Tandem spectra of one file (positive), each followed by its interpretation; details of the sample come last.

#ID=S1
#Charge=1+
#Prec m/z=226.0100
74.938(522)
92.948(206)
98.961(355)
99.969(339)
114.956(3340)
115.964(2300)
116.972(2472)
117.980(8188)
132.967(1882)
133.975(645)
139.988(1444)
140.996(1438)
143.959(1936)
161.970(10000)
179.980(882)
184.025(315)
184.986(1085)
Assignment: Likely inorganic or metal-containing ion. RT 6.5 min.

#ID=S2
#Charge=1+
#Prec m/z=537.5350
281.295(2754) [C18H37N2+]
282.278(10000) [C18H36NO+]
283.283(931)
299.306(2018) [C18H39N2O+]
Assignment: [M+H]+ of C34H68N2O2; a weak lead is N-[2-(hexadecanoylamino)ethyl]hexadecanamide, CCCCCCCCCCCCCCCC(=O)NCCNC(=O)CCCCCCCCCCCCCCC or something close to it. Class: Fatty Acyls. RT 6.5 min.
Possible structures for C34H68N2O2 [M+H]+ (probability): N-[2-(hexadecanoylamino)ethyl]hexadecanamide, CCCCCCCCCCCCCCCC(=O)NCCNC(=O)CCCCCCCCCCCCCCC: 68% | something else: 32%

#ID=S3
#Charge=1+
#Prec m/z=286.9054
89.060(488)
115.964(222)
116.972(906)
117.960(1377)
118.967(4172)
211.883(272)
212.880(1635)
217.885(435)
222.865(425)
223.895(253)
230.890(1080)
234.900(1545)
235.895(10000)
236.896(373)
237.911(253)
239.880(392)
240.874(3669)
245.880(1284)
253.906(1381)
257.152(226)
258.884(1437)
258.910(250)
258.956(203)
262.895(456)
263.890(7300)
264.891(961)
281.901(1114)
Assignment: Likely inorganic or metal-containing ion. RT 6.5 min.

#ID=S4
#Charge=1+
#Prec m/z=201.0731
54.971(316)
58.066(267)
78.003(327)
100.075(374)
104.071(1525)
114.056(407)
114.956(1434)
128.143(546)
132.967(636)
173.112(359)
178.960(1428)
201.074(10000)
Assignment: No formula scored well. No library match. RT 6.5 min.

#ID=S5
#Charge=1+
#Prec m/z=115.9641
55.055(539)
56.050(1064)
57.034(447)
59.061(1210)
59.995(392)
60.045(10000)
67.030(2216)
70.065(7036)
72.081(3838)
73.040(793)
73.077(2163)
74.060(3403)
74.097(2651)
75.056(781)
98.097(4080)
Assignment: No formula scored well. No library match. RT 6.5 min.

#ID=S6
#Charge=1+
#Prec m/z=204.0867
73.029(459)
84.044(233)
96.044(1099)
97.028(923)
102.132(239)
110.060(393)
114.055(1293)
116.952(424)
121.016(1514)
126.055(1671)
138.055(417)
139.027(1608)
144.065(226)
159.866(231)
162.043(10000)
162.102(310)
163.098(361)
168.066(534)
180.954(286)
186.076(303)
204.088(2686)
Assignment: Best ion formula, uncertain: C8H14NO5+. This spectrum alone may not be enough to confirm it. RT 6.5 min.

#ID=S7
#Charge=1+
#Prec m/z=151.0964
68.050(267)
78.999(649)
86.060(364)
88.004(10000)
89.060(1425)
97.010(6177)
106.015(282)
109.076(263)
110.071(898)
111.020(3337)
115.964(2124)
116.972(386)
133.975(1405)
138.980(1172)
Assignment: Composition C6H15O4+; not identified further. Some main peaks are unassigned, so the spectrum may be mixed. RT 6.6 min.

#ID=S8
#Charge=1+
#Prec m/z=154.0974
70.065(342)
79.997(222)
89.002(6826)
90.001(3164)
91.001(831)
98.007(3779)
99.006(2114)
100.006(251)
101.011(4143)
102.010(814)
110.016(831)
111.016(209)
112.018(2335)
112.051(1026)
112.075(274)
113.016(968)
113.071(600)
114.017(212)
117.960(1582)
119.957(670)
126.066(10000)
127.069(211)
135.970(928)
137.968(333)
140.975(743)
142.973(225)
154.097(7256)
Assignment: Ion C7H12N3O+, likely [M+H]+ of C7H11N3O; structure open. Some main peaks are unassigned, so the spectrum may be mixed. RT 6.6 min.

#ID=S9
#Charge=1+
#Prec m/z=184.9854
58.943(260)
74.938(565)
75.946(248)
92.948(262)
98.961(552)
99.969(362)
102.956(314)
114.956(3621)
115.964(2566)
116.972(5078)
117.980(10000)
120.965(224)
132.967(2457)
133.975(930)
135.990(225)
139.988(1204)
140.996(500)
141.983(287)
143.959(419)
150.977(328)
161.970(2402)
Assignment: Likely inorganic or metal-containing ion. RT 6.6 min.

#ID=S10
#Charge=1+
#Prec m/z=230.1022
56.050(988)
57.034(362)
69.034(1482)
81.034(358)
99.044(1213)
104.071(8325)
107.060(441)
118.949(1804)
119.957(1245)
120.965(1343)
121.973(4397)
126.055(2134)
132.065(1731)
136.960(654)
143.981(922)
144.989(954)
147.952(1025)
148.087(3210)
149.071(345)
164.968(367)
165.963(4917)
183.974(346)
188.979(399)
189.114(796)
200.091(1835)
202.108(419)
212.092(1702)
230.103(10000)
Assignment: Best ion formula, uncertain: C10H16NO5+. This spectrum alone may not be enough to confirm it. RT 6.6 min.

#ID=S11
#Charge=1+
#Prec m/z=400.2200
73.029(10000) [C3H5O2+]
87.045(561)
89.060(7378) [C4H9O2+]
133.086(5713)
177.112(985) [C8H17O4+]
181.082(586)
199.073(1240)
299.160(611)
327.203(920) [C14H31O8+ loss of C2H3NO2]
Assignment: Best ion formula, uncertain: C16H34NO10+. RT 6.7 min.
Possible structures for C16H30O10 [M+NH4]+ (probability): O=C(O)CCOCCOCCOCCOCCOCCOCCC(=O)O: 38% | O=COCCOCCOCCOCCOCCOCCOCCOC=O (in silico): 3% | something else: 59%

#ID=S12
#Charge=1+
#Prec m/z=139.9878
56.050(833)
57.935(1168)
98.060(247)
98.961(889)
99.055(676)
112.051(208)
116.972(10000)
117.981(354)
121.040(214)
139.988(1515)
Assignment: Likely inorganic or metal-containing ion. RT 6.7 min.

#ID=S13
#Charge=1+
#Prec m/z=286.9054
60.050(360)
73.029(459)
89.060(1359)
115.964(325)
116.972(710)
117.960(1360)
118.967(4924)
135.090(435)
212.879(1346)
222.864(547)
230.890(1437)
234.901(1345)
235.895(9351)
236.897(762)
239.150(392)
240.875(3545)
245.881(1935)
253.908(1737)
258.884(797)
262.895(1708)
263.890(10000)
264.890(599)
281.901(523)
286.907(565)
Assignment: Likely inorganic or metal-containing ion. RT 6.7 min.

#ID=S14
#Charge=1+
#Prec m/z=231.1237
69.034(480) [C4H5O+]
81.034(201) [C5H5O+]
82.065(146) [C5H8N+]
83.060(741) [C4H7N2+]
90.976(208)
104.071(2123)
107.060(1453) [C6H7N2+]
120.964(143)
121.973(157)
123.972(168)
125.071(285) [C6H9N2O+]
126.055(282) [C4H6N4O+•]
132.065(309)
147.953(144)
148.087(1738) [C8H10N3+ loss of C4H5NO]
149.072(1146) [C8H9N2O+ loss of C4H6N2]
150.066(1248) [C7H8N3O+ loss of C5H7N]
162.997(591)
165.962(244)
167.962(224)
177.867(133)
189.114(1405) [C10H13N4+ loss of C2H2O]
190.097(1432) [C10H12N3O+ loss of C2H3N]
200.092(257)
202.107(285)
212.091(222)
212.126(133)
231.123(10000) [precursor]
Assignment: Composition C12H15N4O+; not identified further. A better scan would help confirm this. RT 6.7 min.

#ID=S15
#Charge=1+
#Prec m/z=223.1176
73.029(10000) [C3H5O2+]
73.065(408) [C4H9O+]
89.060(5938) [C4H9O2+]
107.071(227)
117.092(231)
133.086(2102)
151.097(389)
164.083(593)
195.123(829) [C8H19O5+ loss of CO]
Assignment: [M+H]+ of C9H18O6; best candidate, uncertain: 2-[2-[2-(2-hydroxyethoxy)ethoxy]ethoxy]ethyl formate, O=COCCOCCOCCOCCO. Class: Carboxylic acids and derivatives. RT 6.8 min.
Possible structures for C9H18O6 [M+H]+ (probability): 2-[2-[2-(2-hydroxyethoxy)ethoxy]ethoxy]ethyl formate, O=COCCOCCOCCOCCO: 54% | something else: 46%

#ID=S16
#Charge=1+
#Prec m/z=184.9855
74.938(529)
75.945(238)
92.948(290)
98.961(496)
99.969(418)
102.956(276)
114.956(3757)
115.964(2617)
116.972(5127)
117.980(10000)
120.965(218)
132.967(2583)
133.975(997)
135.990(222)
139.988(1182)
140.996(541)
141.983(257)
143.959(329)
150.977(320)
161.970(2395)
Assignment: Likely inorganic or metal-containing ion. RT 6.8 min.

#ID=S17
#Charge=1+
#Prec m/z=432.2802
87.044(567) [C4H7O2+]
89.060(10000) [C4H9O2+ (*CCOCCO)]
107.070(203)
133.086(5874)
134.089(220)
177.112(1614) [C8H17O4+ (*CCOCCOCCOCCO)]
221.138(256)
415.254(1171) [C18H39O10+ loss of NH3]
Assignment: Likely Nonaethylene glycol, OCCOCCOCCOCCOCCOCCOCCOCCOCCO (C18H38O10, [M+NH4]+). Class: Organooxygen compounds. RT 6.8 min.
Possible structures for C18H38O10 [M+NH4]+ (probability): Nonaethylene glycol, OCCOCCOCCOCCOCCOCCOCCOCCOCCO: 88% | something else: 12%

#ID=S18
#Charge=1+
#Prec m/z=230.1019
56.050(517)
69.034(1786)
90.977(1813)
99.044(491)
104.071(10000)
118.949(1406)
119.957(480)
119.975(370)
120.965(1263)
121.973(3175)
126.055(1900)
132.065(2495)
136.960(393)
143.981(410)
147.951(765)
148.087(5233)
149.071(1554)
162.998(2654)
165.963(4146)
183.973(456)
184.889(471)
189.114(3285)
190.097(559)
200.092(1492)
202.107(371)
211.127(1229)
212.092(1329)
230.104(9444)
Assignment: Best ion formula, uncertain: C10H16NO5+. This spectrum alone may not be enough to confirm it. RT 6.8 min.

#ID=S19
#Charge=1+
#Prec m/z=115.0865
56.050(3040) [C3H6N+ loss of C2H5NO]
57.034(411) [C3H5O+ loss of C2H6N2]
59.061(4521) [C2H7N2+ loss of C3H4O]
60.045(1120) [C2H6NO+ loss of C3H5N]
67.029(549) [C3H3N2+ loss of C2H8O]
70.065(953) [C4H8N+ loss of CH3NO]
72.081(1016) [C4H10N+ loss of HNCO]
73.076(10000) [C3H9N2+ loss of C2H2O]
74.060(1663) [C3H8NO+ loss of C2H3N]
74.097(645)
115.087(1049) [precursor]
Assignment: Ion C5H11N2O+, likely [M+H]+ of C5H10N2O; structure open. RT 6.8 min.
Possible structures for C5H10N2O [M+H]+ (probability): N-(1-aminopropylidene)acetamide, CCC(N)=NC(C)=O: 10% | N-ethanimidoyl-N-methylacetamide, CC(=N)N(C)C(C)=O: 5% | something else: 85%

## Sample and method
Instrument: Q Exactive
Study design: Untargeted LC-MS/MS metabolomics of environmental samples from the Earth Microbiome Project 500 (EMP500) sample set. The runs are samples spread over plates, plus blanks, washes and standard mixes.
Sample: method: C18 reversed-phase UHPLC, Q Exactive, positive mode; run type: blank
Data set: EMP 500 Metabolomics
